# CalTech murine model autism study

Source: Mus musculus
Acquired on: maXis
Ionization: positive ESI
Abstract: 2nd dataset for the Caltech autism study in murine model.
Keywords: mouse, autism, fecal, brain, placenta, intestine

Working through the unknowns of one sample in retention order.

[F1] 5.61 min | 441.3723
moz:441.370; intensity:100; annotation:C30H49O2+ precursor | moz:424.365; intensity:23 | moz:423.367; intensity:36 | moz:233.189; intensity:20; annotation:C16H25O+ | moz:229.194; intensity:14; annotation:C17H25+ | moz:221.189; intensity:25; annotation:C15H25O+ | moz:215.177; intensity:14; annotation:C16H23+ | moz:207.172; intensity:24; annotation:C14H23O+ | moz:203.177; intensity:23 | moz:95.085; intensity:17; annotation:C7H11+
Call: The ion is C30H49O2+. Likely class: Prenol lipids. (p = 1.00)

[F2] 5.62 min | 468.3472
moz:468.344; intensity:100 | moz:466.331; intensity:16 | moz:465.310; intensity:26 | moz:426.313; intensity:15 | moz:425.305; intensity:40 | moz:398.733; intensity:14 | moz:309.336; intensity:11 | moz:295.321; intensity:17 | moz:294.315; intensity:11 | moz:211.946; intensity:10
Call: Ion formula probably C23H51NO6P+. A better scan would help confirm this.

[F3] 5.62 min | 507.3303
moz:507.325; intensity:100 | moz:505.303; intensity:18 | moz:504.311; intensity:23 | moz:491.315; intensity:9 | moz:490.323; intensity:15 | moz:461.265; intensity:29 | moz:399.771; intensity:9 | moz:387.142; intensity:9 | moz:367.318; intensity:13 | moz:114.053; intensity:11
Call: No confident formula. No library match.

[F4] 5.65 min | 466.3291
moz:466.328; intensity:100; annotation:C23H49NO6P+ precursor | moz:464.300; intensity:5 | moz:463.303; intensity:11 | moz:423.289; intensity:6; annotation:C21H44O6P+ loss of C2H5N | moz:326.008; intensity:4 | moz:312.321; intensity:14 | moz:295.315; intensity:8 | moz:294.314; intensity:51; annotation:C20H40N+ loss of C3H9O6P | moz:184.074; intensity:3; annotation:C5H15NO4P+ | moz:155.009; intensity:3; annotation:C3H8O5P+
Call: Likely the lipid LPE O-18:1 (C23H48NO6P, [M+H]+). (p = 0.85)

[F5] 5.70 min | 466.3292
moz:466.328; intensity:100; annotation:C23H49NO6P+ precursor | moz:464.304; intensity:2 | moz:463.304; intensity:4 | moz:448.318; intensity:4; annotation:C23H47NO5P+ loss of H2O | moz:392.302; intensity:4 | moz:313.329; intensity:3 | moz:312.325; intensity:7; annotation:C20H42NO+ loss of C3H7O5P | moz:295.320; intensity:3 | moz:294.314; intensity:21; annotation:C20H40N+ loss of C3H9O6P | moz:198.053; intensity:3
Call: Tentatively the lipid LPE O-18:1 (C23H48NO6P, [M+H]+). (p = 0.63)

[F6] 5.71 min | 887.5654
moz:885.546; intensity:11 | moz:630.540; intensity:5 | moz:629.549; intensity:27; annotation:C41H73O4+ | moz:628.542; intensity:41 | moz:627.534; intensity:100; annotation:C41H71O4+ | moz:625.525; intensity:8; annotation:C38H74O4P+ | moz:288.119; intensity:6 | moz:287.247; intensity:5 | moz:283.024; intensity:13 | moz:203.174; intensity:6
Call: Likely the lipid PI 38:4 (C47H83O13P, [M+H]+). (p = 0.76)

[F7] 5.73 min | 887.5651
moz:885.591; intensity:12 | moz:630.558; intensity:17 | moz:629.552; intensity:32; annotation:C41H73O4+ | moz:628.543; intensity:49 | moz:627.531; intensity:100; annotation:C41H71O4+ | moz:627.487; intensity:19; annotation:C40H68O3P+ | moz:341.307; intensity:30 | moz:283.017; intensity:24 | moz:184.072; intensity:17 | moz:121.101; intensity:11; annotation:C9H13+
Call: Likely the lipid PI 38:4 (C47H83O13P, [M+H]+). (p = 0.77)

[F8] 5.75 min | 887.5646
moz:838.174; intensity:8 | moz:630.551; intensity:9 | moz:629.544; intensity:26 | moz:628.537; intensity:37 | moz:627.536; intensity:100; annotation:C41H71O4+ | moz:625.513; intensity:10 | moz:341.304; intensity:23; annotation:C21H41O3+ | moz:283.019; intensity:32; annotation:C8H12O9P+ | moz:267.263; intensity:8 | moz:203.181; intensity:11
Call: Ion C47H84O13P+, likely [M+H]+ of C47H83O13P; structure open. (p = 0.75)

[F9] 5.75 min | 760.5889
moz:760.586; intensity:27; annotation:C42H83NO8P+ precursor | moz:369.039; intensity:3 | moz:185.074; intensity:4 | moz:184.072; intensity:100; annotation:C5H15NO4P+ | moz:124.995; intensity:5 | moz:86.096; intensity:6; annotation:C5H12N+
Call: Likely the lipid PC 34:1 (C42H82NO8P, [M+H]+). (p = 0.85)

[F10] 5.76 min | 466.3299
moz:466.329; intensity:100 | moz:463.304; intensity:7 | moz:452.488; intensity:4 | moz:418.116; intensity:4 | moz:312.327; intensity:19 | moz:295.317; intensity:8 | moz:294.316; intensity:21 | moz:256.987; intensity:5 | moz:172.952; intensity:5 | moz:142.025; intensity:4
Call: Ion formula probably C23H49NO6P+.

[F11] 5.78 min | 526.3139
moz:526.311; intensity:29; annotation:C24H49NO9P+ precursor | moz:524.372; intensity:100 | moz:508.302; intensity:17; annotation:C24H47NO8P+ loss of H2O | moz:421.267; intensity:16; annotation:C21H42O6P+ loss of C3H7NO3 | moz:354.300; intensity:9; annotation:C21H40NO3+ loss of C3H9O6P | moz:342.308; intensity:18 | moz:341.303; intensity:62; annotation:C21H41O3+ loss of C3H8NO6P | moz:184.072; intensity:46; annotation:C5H15NO4P+ | moz:106.049; intensity:21; annotation:C3H8NO3+ | moz:104.107; intensity:14; annotation:C5H14NO+
Call: The ion is C24H49NO9P+. (p = 1.00)

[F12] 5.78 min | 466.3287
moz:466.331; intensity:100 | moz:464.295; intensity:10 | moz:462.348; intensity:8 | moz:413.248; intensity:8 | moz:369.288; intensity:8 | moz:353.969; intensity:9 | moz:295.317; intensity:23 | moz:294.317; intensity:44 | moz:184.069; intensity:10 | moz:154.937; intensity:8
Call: Ion formula probably C23H49NO6P+.

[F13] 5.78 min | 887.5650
moz:630.550; intensity:16 | moz:629.542; intensity:48 | moz:628.540; intensity:86 | moz:627.533; intensity:100; annotation:C41H71O4+ | moz:625.515; intensity:13 | moz:342.307; intensity:13 | moz:341.303; intensity:40; annotation:C21H41O3+ | moz:287.237; intensity:11; annotation:C20H31O+ | moz:243.205; intensity:11 | moz:147.118; intensity:11
Call: Ion C47H84O13P+, likely [M+H]+ of C47H83O13P; structure open. Likely class: Glycerophospholipids. (p = 0.80)

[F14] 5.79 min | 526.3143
moz:526.313; intensity:47; annotation:C24H49NO9P+ precursor | moz:524.370; intensity:100 | moz:508.305; intensity:16; annotation:C24H47NO8P+ loss of H2O | moz:421.270; intensity:26; annotation:C21H42O6P+ loss of C3H7NO3 | moz:342.309; intensity:18 | moz:341.305; intensity:71; annotation:C21H41O3+ loss of C3H8NO6P | moz:184.073; intensity:49; annotation:C5H15NO4P+ | moz:155.009; intensity:12; annotation:C3H8O5P+ | moz:106.049; intensity:17; annotation:C3H8NO3+ | moz:104.105; intensity:19
Call: The ion is C24H49NO9P+. Likely class: Glycerophospholipids. (p = 1.00)

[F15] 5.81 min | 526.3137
moz:526.314; intensity:31; annotation:C24H49NO9P+ precursor | moz:524.370; intensity:100 | moz:508.302; intensity:10; annotation:C24H47NO8P+ loss of H2O | moz:421.268; intensity:10; annotation:C21H42O6P+ loss of C3H7NO3 | moz:354.297; intensity:8; annotation:C21H40NO3+ loss of C3H9O6P | moz:342.309; intensity:15 | moz:341.305; intensity:73; annotation:C21H41O3+ loss of C3H8NO6P | moz:184.072; intensity:25; annotation:C5H15NO4P+ | moz:106.050; intensity:21; annotation:C3H8NO3+ | moz:88.038; intensity:13; annotation:C3H6NO2+
Call: The ion is C24H49NO9P+. Likely class: Glycerophospholipids. (p = 1.00)

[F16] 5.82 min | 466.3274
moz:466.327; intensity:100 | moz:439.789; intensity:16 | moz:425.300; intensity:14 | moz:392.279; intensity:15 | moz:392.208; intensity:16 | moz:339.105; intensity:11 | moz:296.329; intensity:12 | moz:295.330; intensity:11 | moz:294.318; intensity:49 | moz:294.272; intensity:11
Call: The ion is C23H49NO6P+. A better scan would help confirm this.

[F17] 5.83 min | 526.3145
moz:526.311; intensity:41; annotation:C24H49NO9P+ precursor | moz:524.372; intensity:77 | moz:508.308; intensity:16 | moz:421.275; intensity:11 | moz:342.306; intensity:21 | moz:341.305; intensity:100; annotation:C21H41O3+ loss of C3H8NO6P | moz:184.074; intensity:45; annotation:C5H15NO4P+ | moz:106.049; intensity:22; annotation:C3H8NO3+ | moz:98.985; intensity:12 | moz:88.038; intensity:12; annotation:C3H6NO2+
Call: Likely the lipid LPS 18:0 (C24H48NO9P, [M+H]+). (p = 0.87)

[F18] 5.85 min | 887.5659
moz:630.547; intensity:5 | moz:629.548; intensity:15; annotation:C41H73O4+ | moz:628.746; intensity:5 | moz:628.540; intensity:27 | moz:627.536; intensity:100; annotation:C41H71O4+ | moz:625.517; intensity:8 | moz:342.309; intensity:5 | moz:341.305; intensity:18; annotation:C21H41O3+ | moz:283.018; intensity:16 | moz:267.271; intensity:8
Call: Likely the lipid PI 38:4 (C47H83O13P, [M+H]+). (p = 0.76)

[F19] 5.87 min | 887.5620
moz:887.564; intensity:11; annotation:C47H84O13P+ precursor | moz:885.547; intensity:12 | moz:629.550; intensity:29; annotation:C41H73O4+ | moz:628.539; intensity:43 | moz:627.531; intensity:100; annotation:C41H71O4+ | moz:603.533; intensity:8; annotation:C39H71O4+ | moz:341.305; intensity:29; annotation:C21H41O3+ | moz:283.015; intensity:9; annotation:C15H8O4P+ | moz:203.182; intensity:10 | moz:95.085; intensity:12; annotation:C7H11+
Call: Likely the lipid PI 38:4 (C47H83O13P, [M+H]+). (p = 0.80)

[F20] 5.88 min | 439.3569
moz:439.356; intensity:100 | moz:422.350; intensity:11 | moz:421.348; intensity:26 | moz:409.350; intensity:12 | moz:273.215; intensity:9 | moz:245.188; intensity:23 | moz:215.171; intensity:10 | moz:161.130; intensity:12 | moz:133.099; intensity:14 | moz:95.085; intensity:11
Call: The ion is C30H47O2+.

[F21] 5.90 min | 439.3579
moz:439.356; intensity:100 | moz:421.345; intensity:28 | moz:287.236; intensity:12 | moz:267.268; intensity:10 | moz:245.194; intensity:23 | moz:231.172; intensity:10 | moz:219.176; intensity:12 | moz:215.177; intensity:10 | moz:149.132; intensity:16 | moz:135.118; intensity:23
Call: Ion formula probably C30H47O2+.

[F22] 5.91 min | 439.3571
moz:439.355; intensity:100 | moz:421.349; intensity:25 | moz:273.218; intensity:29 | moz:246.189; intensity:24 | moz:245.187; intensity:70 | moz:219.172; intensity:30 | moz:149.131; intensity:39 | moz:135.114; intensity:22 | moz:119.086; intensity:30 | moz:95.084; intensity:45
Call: The ion is C30H47O2+.

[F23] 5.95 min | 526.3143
moz:526.315; intensity:47; annotation:C24H49NO9P+ precursor | moz:524.375; intensity:38 | moz:508.301; intensity:16; annotation:C24H47NO8P+ loss of H2O | moz:354.308; intensity:12 | moz:342.308; intensity:22 | moz:341.305; intensity:100; annotation:C21H41O3+ loss of C3H8NO6P | moz:184.074; intensity:11 | moz:173.021; intensity:20; annotation:C3H10O6P+ | moz:155.011; intensity:17 | moz:106.048; intensity:18; annotation:C3H8NO3+
Call: Likely the lipid LPS 18:0 (C24H48NO9P, [M+H]+). (p = 0.75)

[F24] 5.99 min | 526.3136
moz:526.316; intensity:38; annotation:C24H49NO9P+ precursor | moz:524.371; intensity:42 | moz:508.299; intensity:31; annotation:C24H47NO8P+ loss of H2O | moz:468.360; intensity:14 | moz:421.270; intensity:26; annotation:C21H42O6P+ loss of C3H7NO3 | moz:342.313; intensity:17 | moz:341.304; intensity:100; annotation:C21H41O3+ loss of C3H8NO6P | moz:260.055; intensity:13 | moz:184.072; intensity:51; annotation:C5H15NO4P+ | moz:88.040; intensity:26; annotation:C3H6NO2+
Call: Likely the lipid LPS 18:0 (C24H48NO9P, [M+H]+). (p = 0.84)

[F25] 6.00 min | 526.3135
moz:526.310; intensity:36; annotation:C24H49NO9P+ precursor | moz:524.374; intensity:57 | moz:508.301; intensity:27; annotation:C24H47NO8P+ loss of H2O | moz:421.269; intensity:31; annotation:C21H42O6P+ loss of C3H7NO3 | moz:354.296; intensity:12; annotation:C21H40NO3+ loss of C3H9O6P | moz:341.303; intensity:100; annotation:C21H41O3+ loss of C3H8NO6P | moz:184.070; intensity:51 | moz:173.020; intensity:15; annotation:C3H10O6P+ | moz:106.053; intensity:19 | moz:88.038; intensity:20; annotation:C3H6NO2+
Call: Likely the lipid LPS 18:0 (C24H48NO9P, [M+H]+). (p = 0.86)

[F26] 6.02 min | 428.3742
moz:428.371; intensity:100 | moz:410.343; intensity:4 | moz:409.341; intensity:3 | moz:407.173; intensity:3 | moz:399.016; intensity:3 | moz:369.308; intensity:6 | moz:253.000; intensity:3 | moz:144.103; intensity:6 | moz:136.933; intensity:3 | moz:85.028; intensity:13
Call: Ion formula probably C25H50NO4+.

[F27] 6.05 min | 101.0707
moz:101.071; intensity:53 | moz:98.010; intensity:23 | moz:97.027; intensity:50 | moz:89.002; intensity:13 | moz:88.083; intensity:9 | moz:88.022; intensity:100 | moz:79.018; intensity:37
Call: Ion C4H9N2O+, likely [M+H]+ of C4H8N2O; structure open. Much of the strong signal is not assigned to this ion.

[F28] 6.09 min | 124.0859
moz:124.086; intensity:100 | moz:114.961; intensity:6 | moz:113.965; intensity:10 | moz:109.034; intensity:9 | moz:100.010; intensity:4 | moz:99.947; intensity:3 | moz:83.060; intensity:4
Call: Ion formula probably C6H10N3+. A better scan would help confirm this.

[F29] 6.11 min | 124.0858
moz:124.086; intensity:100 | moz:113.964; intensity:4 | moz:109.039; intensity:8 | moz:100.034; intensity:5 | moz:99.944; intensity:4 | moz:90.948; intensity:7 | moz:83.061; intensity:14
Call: Ion formula probably C6H10N3+. A better scan would help confirm this.

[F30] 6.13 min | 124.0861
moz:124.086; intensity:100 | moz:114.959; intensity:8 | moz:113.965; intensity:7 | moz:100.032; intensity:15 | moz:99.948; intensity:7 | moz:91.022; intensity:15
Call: Ion formula probably C6H10N3+. A better scan would help confirm this.
